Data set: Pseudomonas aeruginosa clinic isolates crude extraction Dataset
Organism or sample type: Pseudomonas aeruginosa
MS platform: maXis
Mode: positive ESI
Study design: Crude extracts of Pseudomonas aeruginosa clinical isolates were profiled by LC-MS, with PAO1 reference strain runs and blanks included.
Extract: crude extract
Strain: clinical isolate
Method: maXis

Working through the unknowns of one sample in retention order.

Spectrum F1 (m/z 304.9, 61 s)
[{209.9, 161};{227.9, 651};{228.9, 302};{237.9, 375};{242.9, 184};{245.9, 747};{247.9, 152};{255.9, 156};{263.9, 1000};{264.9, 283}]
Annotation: Likely inorganic or metal-containing ion.

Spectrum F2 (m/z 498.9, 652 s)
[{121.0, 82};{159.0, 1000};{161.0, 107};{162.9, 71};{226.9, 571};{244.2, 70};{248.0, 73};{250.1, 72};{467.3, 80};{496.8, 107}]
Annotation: Likely inorganic or metal-containing ion.

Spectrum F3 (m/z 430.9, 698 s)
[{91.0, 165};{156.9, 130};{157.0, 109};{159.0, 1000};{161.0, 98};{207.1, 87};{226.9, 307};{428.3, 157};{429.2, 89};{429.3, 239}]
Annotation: Likely inorganic or metal-containing ion. This scan alone may not settle the call.

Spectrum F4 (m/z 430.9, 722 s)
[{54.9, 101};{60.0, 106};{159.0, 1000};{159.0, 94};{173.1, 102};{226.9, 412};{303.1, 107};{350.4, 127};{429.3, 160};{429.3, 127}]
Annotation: Likely inorganic or metal-containing ion. This scan alone may not settle the call.

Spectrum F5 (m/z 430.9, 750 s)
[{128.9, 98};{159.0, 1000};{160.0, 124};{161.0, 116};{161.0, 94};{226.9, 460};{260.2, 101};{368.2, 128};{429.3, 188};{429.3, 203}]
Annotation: Likely inorganic or metal-containing ion. This scan alone may not settle the call.

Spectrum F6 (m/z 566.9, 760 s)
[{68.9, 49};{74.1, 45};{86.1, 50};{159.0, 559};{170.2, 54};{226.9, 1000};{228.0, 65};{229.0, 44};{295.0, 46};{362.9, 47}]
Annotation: Likely inorganic or metal-containing ion.

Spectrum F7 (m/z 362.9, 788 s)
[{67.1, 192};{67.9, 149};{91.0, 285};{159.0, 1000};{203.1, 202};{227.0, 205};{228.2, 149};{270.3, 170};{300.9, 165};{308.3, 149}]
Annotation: Likely inorganic or metal-containing ion. This scan alone may not settle the call.
